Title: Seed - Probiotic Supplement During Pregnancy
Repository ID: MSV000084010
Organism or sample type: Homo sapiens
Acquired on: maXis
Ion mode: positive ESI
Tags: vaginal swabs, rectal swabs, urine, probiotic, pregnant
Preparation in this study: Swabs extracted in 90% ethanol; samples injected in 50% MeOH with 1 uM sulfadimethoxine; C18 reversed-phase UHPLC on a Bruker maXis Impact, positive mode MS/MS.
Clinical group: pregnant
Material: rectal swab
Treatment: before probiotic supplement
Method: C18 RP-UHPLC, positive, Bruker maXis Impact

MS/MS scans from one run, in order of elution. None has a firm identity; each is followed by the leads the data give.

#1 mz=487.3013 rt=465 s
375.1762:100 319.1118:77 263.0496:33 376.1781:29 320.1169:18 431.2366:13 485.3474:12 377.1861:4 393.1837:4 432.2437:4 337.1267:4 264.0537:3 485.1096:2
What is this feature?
[M+H]+ of C29H43O4P; best candidate, uncertain: CC(C)(C)c1cc2c(c(C(C)(C)C)c1)OP(=O)(O)Oc1c(cc(C(C)(C)C)cc1C(C)(C)C)C2. Class: Organic phosphoric acids and derivatives.
Possible structures for C29H43O4P [M+H]+ (probability): 0.58 CC(C)(C)c1cc2c(c(C(C)(C)C)c1)OP(=O)(O)Oc1c(cc(C(C)(C)C)cc1C(C)(C)C)C2; 0.42 something else
Assigned peaks: 319.1118 = C17H20O4P+; 375.1762 = C21H28O4P+; 377.1861 = C21H30O4P+; 431.2366 = C25H36O4P+ loss of C4H8

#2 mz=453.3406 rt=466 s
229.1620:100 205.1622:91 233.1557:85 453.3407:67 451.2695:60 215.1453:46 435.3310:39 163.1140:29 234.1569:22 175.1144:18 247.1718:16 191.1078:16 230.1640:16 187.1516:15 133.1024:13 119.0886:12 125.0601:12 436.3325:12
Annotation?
Composition C30H45O3+; not identified further. This scan alone may not settle the call. Some main peaks are unassigned, so the spectrum may be mixed.

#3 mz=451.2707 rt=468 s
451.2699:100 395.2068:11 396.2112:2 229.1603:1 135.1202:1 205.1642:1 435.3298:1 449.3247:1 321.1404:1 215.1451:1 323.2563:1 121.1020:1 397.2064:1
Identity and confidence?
[M+H]+ of C25H38O7; best candidate, uncertain: Laserpitin, CC=C(C)C(=O)OC1CC(C)(O)C(=O)C(OC(=O)C(C)=CC)C2(C)CCC(O)(C(C)C)C12. This scan alone may not settle the call.
Possible structures for C25H38O7 [M+H]+ (probability): 0.58 Laserpitin, CC=C(C)C(=O)OC1CC(C)(O)C(=O)C(OC(=O)C(C)=CC)C2(C)CCC(O)(C(C)C)C12; 0.42 something else
Assigned peaks: 121.1020 = C9H13+; 215.1451 = C15H19O+; 229.1603 = C16H21O+; 323.2563 = C20H35O3+; 395.2068 = C21H31O7+ loss of C4H8; 451.2699 = C25H39O7+ precursor

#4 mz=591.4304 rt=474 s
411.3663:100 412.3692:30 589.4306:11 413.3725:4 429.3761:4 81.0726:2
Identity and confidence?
Best ion formula, uncertain: C35H59O7+. This scan alone may not settle the call.
Possible structures for C35H58O7 [M+H]+ (probability): 0.24 CCC(CCC(C)C1CCC2C3C(=O)C=C4CC(OC5OC(CO)C(O)C(O)C5O)CCC4(C)C3CCC12C)C(C)C; 0.76 something else
Assigned peaks: 411.3663 = C29H47O+

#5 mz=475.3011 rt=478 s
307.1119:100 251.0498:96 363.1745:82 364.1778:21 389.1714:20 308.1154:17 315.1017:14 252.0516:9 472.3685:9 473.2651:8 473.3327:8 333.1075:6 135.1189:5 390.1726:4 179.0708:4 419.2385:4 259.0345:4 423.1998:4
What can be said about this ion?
C28H44O4P+; most likely C28H43O4P as [M+H]+. No structure assigned. Class: Organic phosphoric acids and derivatives.
Possible structures for C28H43O4P [M+H]+ (probability): 0.30 bis(2,4-ditert-butylphenyl) hydrogen phosphate, CC(C)(C)c1ccc(OP(=O)(O)Oc2ccc(C(C)(C)C)cc2C(C)(C)C)c(C(C)(C)C)c1; 0.07 bis(2,6-ditert-butylphenyl) hydrogen phosphate, CC(C)(C)c1cccc(C(C)(C)C)c1OP(=O)(O)Oc1c(C(C)(C)C)cccc1C(C)(C)C; 0.04 CC(C)(C)CC(C)(C)c1ccc(OP(=O)(O)Oc2ccc(C(C)(C)CC(C)(C)C)cc2)cc1; 0.03 bis(3,5-ditert-butylphenyl) hydrogen phosphate, CC(C)(C)c1cc(OP(=O)(O)Oc2cc(C(C)(C)C)cc(C(C)(C)C)c2)cc(C(C)(C)C)c1; 0.56 something else
Assigned peaks: 135.1189 = C10H15+; 307.1119 = C16H20O4P+; 363.1745 = C20H28O4P+; 419.2385 = C24H36O4P+ loss of C4H8

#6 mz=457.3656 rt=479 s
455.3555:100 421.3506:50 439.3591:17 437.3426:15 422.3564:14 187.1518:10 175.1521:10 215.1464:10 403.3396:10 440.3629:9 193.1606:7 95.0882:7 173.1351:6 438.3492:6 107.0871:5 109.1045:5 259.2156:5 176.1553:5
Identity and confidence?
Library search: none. Tentative formulas, best first: C30H49O3+, score 0.28.

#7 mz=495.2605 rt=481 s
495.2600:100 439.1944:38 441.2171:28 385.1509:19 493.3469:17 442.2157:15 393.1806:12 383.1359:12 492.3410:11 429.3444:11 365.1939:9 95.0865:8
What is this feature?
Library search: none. Tentative formulas, best first: C26H39O9+, score 0.26. Losses from the precursor: C4H8 to 439.1944. Small ions: 95.0865 C7H11+.

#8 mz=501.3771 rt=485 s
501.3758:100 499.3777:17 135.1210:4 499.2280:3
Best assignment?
Best ion formula, uncertain: C28H53O7+. This ion alone may not settle the call.

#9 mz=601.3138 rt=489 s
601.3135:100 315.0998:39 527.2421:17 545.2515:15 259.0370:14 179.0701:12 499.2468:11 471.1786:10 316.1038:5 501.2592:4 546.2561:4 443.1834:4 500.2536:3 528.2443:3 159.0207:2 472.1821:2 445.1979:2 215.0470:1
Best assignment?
C28H51NaO10P+; most likely C28H51O10P as [M+Na]+. No structure assigned. This scan alone may not settle the call.
Assigned peaks: 443.1834 = C19H33NaO8P+; 471.1786 = C20H33NaO9P+; 527.2421 = C24H41NaO9P+ loss of C4H10O; 545.2515 = C24H43NaO10P+ loss of C4H8; 601.3135 = C28H51NaO10P+ precursor

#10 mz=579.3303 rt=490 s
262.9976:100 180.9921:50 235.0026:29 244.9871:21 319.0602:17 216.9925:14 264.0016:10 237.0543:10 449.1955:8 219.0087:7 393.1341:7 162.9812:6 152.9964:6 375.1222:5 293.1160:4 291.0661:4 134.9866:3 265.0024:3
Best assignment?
Best ion formula, uncertain: C28H52O10P+. This scan alone may not settle the call.

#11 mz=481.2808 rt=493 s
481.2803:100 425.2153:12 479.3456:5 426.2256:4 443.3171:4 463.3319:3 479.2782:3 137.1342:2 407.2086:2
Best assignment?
Best ion formula, uncertain: C32H37N2O2+. This scan alone may not settle the call.

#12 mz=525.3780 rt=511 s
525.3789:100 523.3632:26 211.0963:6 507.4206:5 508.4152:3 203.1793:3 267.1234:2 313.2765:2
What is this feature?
Composition C28H54NaO7+; not identified further. This scan alone may not settle the call.

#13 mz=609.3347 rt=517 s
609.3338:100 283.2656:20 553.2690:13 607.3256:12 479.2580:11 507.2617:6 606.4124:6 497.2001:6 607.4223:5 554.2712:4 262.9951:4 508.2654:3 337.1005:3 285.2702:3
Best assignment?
Reads as siloxane background ion. This scan alone may not settle the call.

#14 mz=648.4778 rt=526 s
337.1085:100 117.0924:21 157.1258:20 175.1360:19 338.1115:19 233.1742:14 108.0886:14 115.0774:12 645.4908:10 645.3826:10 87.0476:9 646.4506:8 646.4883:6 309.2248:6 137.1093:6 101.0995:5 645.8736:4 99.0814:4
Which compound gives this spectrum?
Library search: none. No formula scored well. Small ions: 137.1093 C8H13N2+, 115.0774 C6H11O2+.

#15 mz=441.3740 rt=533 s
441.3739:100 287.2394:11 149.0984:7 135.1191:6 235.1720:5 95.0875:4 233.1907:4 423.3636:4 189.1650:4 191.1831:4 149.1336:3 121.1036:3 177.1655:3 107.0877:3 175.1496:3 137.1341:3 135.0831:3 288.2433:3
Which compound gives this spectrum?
[M+H]+ of C30H48O2, probably 11-oxo-alpha-amyrin, CC1CCC2(C)CCC3(C)C(=CC(=O)C4C5(C)CCC(O)C(C)(C)C5CCC43C)C2C1C. Class: Prenol lipids.
Possible structures for C30H48O2 [M+H]+ (probability): 0.72 11-oxo-alpha-amyrin, CC1CCC2(C)CCC3(C)C(=CC(=O)C4C5(C)CCC(O)C(C)(C)C5CCC43C)C2C1C; 0.16 11-oxo-beta-amyrin, CC1(C)CCC2(C)CCC3(C)C(=CC(=O)C4C5(C)CCC(O)C(C)(C)C5CCC43C)C2C1; 0.12 something else
Assigned peaks: 95.0875 = C7H11+; 137.1341 = C10H17+; 149.1336 = C11H17+; 175.1496 = C13H19+; 177.1655 = C13H21+; 189.1650 = C14H21+; 233.1907 = C16H25O+; 235.1720 = C15H23O2+; 287.2394 = C20H31O+; 423.3636 = C30H47O+ loss of H2O; 441.3739 = C30H49O2+ precursor

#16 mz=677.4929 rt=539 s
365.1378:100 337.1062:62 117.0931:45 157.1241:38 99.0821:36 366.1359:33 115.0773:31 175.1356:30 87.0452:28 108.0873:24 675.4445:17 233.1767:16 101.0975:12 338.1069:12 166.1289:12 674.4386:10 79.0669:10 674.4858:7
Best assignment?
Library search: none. No formula scored well. Small ions: 157.1241 C9H17O2+, 117.0931 C6H13O2+, 115.0773 C6H11O2+, 87.0452 C4H7O2+.

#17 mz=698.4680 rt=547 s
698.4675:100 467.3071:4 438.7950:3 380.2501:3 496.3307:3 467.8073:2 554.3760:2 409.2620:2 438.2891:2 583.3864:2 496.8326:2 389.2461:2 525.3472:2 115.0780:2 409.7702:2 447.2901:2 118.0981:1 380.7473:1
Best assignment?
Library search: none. No formula scored well. Small ions: 118.0981 C4H12N3O+.

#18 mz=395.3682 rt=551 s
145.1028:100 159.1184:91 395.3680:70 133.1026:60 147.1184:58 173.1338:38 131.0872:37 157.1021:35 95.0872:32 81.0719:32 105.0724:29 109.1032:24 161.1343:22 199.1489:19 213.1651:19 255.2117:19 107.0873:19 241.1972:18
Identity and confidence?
Best ion formula, uncertain: C29H47+. Class: Steroids and steroid derivatives.
Possible structures (probability): 0.19 Ikshusterol, CCC(CCC(C)C1CCC2C3C(O)C=C4CC(O)CCC4(C)C3CCC12C)C(C)C as [M+H-2H2O]+; 0.04 Stigmast-4-ene-3,6-diol, CCC(CCC(C)C1CCC2C3CC(O)C4=CC(O)CCC4(C)C3CCC12C)C(C)C as [M+H-2H2O]+; 0.04 CCC(CCC(C)C1CCC2C3C=CC4=CC=CCC4(C)C3CCC12C)C(C)C as [M+H]+; 0.73 something else
Assigned peaks: 81.0719 = C6H9+; 95.0872 = C7H11+; 107.0873 = C8H11+; 109.1032 = C8H13+; 131.0872 = C10H11+; 133.1026 = C10H13+; 145.1028 = C11H13+; 147.1184 = C11H15+; 157.1021 = C12H13+; 159.1184 = C12H15+; 161.1343 = C12H17+; 173.1338 = C13H17+; 199.1489 = C15H19+; 213.1651 = C16H21+; 241.1972 = C18H25+; 255.2117 = C19H27+; 395.3680 = C29H47+ precursor

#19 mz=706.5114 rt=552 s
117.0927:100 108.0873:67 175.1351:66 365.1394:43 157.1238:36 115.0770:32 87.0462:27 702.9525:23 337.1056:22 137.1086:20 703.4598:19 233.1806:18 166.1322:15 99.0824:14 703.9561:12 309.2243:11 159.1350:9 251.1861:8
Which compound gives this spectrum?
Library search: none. No formula scored well. Small ions: 137.1086 C8H13N2+, 99.0824 C6H11O+.

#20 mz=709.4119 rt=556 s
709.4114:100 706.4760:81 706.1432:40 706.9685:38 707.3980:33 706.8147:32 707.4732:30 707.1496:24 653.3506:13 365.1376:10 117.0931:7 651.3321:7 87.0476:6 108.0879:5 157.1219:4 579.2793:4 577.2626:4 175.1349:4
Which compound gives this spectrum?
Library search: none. No formula scored well. Losses from the precursor: C4H8 to 653.3506. Small ions: 117.0931 C6H13O2+.

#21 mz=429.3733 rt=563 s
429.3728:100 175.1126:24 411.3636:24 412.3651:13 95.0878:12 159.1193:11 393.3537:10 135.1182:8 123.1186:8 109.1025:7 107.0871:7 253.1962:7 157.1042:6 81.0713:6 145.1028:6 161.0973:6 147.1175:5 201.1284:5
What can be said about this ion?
Tentatively CCC(CCC(C)C1CCC2C3C(=O)C=C4CC(O)CCC4(C)C3CCC12C)C(C)C or a related isomer (C29H48O2, [M+H]+). Class: Steroids and steroid derivatives.
Possible structures for C29H48O2 [M+H]+ (probability): 0.24 CCC(CCC(C)C1CCC2C3C(=O)C=C4CC(O)CCC4(C)C3CCC12C)C(C)C; 0.10 6alpha-hydroxystigmast-4-en-3-one, CCC(CCC(C)C1CCC2C3CC(O)C4=CC(=O)CCC4(C)C3CCC12C)C(C)C; 0.05 CCC(CCC(C)C1CCC2C3C(C=O)=C4CC(O)CCC4(C)C3CCC12C)C(C)C; 0.61 something else
Assigned peaks: 81.0713 = C6H9+; 107.0871 = C8H11+; 109.1025 = C8H13+; 123.1186 = C9H15+; 135.1182 = C10H15+; 145.1028 = C11H13+; 147.1175 = C11H15+; 161.0973 = C11H13O+; 175.1126 = C12H15O+; 201.1284 = C14H17O+; 393.3537 = C29H45+ loss of 2 H2O; 411.3636 = C29H47O+ loss of H2O; 429.3728 = C29H49O2+ precursor

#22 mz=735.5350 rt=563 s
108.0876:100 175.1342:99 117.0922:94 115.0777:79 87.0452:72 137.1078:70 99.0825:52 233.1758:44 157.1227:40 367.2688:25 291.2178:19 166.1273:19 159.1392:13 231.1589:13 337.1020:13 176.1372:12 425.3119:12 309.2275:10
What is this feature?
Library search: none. No formula scored well. Small ions: 99.0825 C6H11O+, 87.0452 C4H7O2+.

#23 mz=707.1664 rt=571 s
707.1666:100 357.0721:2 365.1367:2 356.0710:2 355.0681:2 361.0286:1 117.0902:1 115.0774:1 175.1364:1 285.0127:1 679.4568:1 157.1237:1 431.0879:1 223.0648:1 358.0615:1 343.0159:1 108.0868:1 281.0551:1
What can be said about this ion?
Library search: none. No formula scored well. Small ions: 115.0774 C6H11O2+.

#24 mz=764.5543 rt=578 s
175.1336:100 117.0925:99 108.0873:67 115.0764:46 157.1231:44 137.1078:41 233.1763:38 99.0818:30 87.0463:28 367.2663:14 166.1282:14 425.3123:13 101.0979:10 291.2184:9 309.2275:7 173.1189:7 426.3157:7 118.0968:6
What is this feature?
Best ion formula, uncertain: C44H79NO7P+. This scan alone may not settle the call.
Assigned peaks: 99.0818 = C6H11O+; 101.0979 = C6H13O+; 115.0764 = C6H11O2+; 117.0925 = C6H13O2+; 157.1231 = C9H17O2+; 173.1189 = C9H17O3+; 175.1336 = C9H19O3+; 233.1763 = C12H25O4+; 426.3157 = C24H45NO3P+

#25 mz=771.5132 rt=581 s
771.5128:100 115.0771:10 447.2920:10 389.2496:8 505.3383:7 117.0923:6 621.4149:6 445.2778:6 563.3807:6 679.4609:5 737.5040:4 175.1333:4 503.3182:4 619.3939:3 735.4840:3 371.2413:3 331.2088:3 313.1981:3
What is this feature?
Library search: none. No formula scored well. Small ions: 115.0771 C6H11O2+.
